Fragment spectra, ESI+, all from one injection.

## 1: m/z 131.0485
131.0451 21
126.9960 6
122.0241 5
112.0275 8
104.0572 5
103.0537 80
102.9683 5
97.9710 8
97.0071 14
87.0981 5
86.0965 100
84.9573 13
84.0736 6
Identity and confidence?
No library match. No formula scored well. Neutral losses: CO to 103.0537. Eluted at 0.6 min.

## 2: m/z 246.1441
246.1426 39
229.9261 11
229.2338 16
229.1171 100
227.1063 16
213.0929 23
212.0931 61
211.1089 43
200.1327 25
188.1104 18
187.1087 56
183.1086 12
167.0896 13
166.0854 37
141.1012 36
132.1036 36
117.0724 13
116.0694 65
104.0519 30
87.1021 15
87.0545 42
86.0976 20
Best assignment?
[M+H]+ of C10H19N3O4; a weak lead is Asparaginyl-Isoleucine, CCC(C)C(NC(=O)C(N)CC(N)=O)C(=O)O or something close to it. Eluted at 0.6 min.
Fragment ions: 246.1426 precursor; 229.1171 C10H17N2O4+ (NH3 lost); 211.1089 C10H15N2O3+ (H2O + NH3 lost); 187.1087 C8H15N2O3+ (C2H5NO lost); 166.0854 C9H12NO2+ (CH8N2O2 lost); 141.1012 C7H13N2O+; 116.0694 C5H10NO2+; 87.0545 C3H7N2O+; 86.0976 C5H12N+
Candidates for C10H19N3O4 [M+H]+, with the chance of each: Asparaginyl-Isoleucine, CCC(C)C(NC(=O)C(N)CC(N)=O)C(=O)O 0.45; Asn-Leu, CC(C)CC(NC(=O)C(N)CC(N)=O)C(=O)O 0.08; something else 0.47

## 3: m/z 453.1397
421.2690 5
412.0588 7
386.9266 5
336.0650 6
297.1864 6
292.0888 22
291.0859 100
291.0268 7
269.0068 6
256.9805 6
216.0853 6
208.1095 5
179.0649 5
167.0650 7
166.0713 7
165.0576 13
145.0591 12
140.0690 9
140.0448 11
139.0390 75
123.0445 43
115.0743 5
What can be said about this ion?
[M+H]+ of C21H24O11; a weak lead is Catechin 7-O-glucopyranoside, OCC1OC(Oc2cc(O)c3c(c2)OC(c2ccc(O)c(O)c2)C(O)C3)C(O)C(O)C1O or something close to it. Class: Flavonoids. Eluted at 0.9 min.
Fragment ions: 291.0859 C15H15O6+; 139.0390 C7H7O3+; 123.0445 C7H7O2+; 115.0743 C6H11O2+
Candidates for C21H24O11 [M+H]+, with the chance of each: Catechin 7-O-glucopyranoside, OCC1OC(Oc2cc(O)c3c(c2)OC(c2ccc(O)c(O)c2)C(O)C3)C(O)C(O)C1O 0.34; Catechin-5-O-glucoside, OCC1OC(Oc2cc(O)cc3c2CC(O)C(c2ccc(O)c(O)c2)O3)C(O)C(O)C1O 0.11; Catechin 3-O-glucose, OCC1OC(OC2Cc3c(O)cc(O)cc3OC2c2ccc(O)c(O)c2)C(O)C(O)C1O 0.06; OCC1OC(Oc2cc(O)c3c(c2)OC(c2cc(O)cc(O)c2)C(O)C3)C(O)C(O)C1O 0.05; something else 0.44

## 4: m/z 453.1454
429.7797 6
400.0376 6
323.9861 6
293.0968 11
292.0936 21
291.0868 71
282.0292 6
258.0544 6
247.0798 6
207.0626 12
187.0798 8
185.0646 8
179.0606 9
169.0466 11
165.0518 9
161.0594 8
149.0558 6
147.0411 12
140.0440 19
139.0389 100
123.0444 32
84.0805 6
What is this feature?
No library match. Ranked ion formulas (unconfirmed): C19H25N4O7S+ 0.09. By mass alone: 84.0805 C5H10N+. Eluted at 0.9 min.

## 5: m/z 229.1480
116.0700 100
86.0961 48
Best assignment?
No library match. No formula scored well. By mass alone: 86.0961 C5H12N+. Eluted at 1.1 min.

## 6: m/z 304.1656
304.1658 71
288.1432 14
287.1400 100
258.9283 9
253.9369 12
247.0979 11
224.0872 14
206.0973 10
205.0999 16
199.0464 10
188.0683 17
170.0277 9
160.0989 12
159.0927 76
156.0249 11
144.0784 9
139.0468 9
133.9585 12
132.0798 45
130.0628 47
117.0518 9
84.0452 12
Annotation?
Ion C16H22N3O3+, likely [M+H]+ of C16H21N3O3; structure open. Class: Carboxylic acids and derivatives. Eluted at 2.2 min.
Fragment ions: 304.1658 precursor; 287.1400 C16H19N2O3+ (NH3 lost); 206.0973 C15H12N+ (CH10N2O3 lost); 159.0927 C10H11N2+; 132.0798 C9H10N+; 84.0452 C4H6NO+
Candidates for C16H21N3O3 [M+H]+, with the chance of each: tryptophylvaline, CC(C)C(NC(=O)C(N)Cc1c[nH]c2ccccc12)C(=O)O 0.11; 2-(2-aminopentanoylamino)-3-(1H-indol-3-yl)propanoic acid, CCCC(N)C(=O)NC(Cc1c[nH]c2ccccc12)C(=O)O 0.06; COC(=O)C(C)(C)NC(=O)C(N)Cc1c[nH]c2ccccc12 (in silico) 0.06; CCCC(NC(=O)C(N)Cc1c[nH]c2ccccc12)C(=O)O (in silico) 0.04; Val-trp, CC(C)C(N)C(=O)NC(Cc1c[nH]c2ccccc12)C(=O)O 0.04; something else 0.69

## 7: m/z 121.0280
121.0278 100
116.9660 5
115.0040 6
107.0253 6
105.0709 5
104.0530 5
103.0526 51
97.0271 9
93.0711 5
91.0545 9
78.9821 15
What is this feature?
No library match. No formula scored well. Neutral losses: C3H6 to 78.9821. Eluted at 2.3 min.

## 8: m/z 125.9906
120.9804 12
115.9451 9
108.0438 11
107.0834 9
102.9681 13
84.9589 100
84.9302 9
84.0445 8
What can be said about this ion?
Likely inorganic or metal-containing ion. Eluted at 2.4 min.

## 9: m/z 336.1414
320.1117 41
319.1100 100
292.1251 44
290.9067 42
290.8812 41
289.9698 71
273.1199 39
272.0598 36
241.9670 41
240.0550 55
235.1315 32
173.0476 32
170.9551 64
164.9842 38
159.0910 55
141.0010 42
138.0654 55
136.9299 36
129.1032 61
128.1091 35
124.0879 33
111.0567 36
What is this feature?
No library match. No formula scored well. By mass alone: 129.1032 C6H13N2O+. Eluted at 2.4 min.

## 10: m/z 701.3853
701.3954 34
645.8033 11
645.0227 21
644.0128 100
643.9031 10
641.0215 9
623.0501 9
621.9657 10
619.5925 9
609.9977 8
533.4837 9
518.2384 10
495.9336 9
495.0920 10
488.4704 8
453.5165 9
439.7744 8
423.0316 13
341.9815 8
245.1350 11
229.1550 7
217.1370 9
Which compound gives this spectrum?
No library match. No formula scored well. Eluted at 3.1 min.

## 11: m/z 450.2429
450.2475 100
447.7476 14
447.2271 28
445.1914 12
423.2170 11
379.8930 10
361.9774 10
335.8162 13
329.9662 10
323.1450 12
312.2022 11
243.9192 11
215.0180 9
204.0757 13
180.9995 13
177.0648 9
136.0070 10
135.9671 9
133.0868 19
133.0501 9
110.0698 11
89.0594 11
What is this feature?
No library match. No formula scored well. By mass alone: 89.0594 C4H9O2+. Eluted at 3.2 min.

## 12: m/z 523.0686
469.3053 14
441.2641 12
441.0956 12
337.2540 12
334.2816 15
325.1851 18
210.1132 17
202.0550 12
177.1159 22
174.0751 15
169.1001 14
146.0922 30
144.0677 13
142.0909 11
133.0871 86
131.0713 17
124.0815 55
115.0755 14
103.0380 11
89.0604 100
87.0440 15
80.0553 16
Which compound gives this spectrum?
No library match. No formula scored well. By mass alone: 103.0380 C4H7O3+, 89.0604 C4H9O2+, 87.0440 C4H7O2+. Eluted at 3.9 min.

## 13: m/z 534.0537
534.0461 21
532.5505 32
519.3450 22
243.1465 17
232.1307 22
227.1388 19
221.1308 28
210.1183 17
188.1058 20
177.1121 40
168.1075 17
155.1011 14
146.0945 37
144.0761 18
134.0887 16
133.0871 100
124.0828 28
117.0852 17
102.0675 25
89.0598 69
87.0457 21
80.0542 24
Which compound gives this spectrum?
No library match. No formula scored well. By mass alone: 144.0761 C5H10N3O2+, 89.0598 C4H9O2+. Eluted at 3.9 min.

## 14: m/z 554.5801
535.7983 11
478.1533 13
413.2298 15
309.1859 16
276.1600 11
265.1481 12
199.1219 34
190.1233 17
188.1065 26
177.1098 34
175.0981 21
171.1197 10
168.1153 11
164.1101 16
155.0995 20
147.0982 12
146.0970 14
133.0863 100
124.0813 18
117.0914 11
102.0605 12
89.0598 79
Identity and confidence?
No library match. No formula scored well. By mass alone: 146.0970 C10H12N+, 89.0598 C4H9O2+. Eluted at 4.0 min.

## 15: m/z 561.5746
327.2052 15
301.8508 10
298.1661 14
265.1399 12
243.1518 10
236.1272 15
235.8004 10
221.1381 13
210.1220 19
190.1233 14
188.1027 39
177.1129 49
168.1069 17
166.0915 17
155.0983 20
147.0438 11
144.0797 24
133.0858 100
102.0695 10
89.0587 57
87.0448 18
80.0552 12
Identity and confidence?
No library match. No formula scored well. By mass alone: 89.0587 C4H9O2+, 87.0448 C4H7O2+. Eluted at 4.0 min.

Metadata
Organism: Homo sapiens
Mass spectrometer: impact
Material: feces
Extract: ethanol-water (9:1)
Time: day 6
Clinical group: healthy
Method: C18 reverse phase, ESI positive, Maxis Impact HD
Dataset: Malawi Legume Study
MassIVE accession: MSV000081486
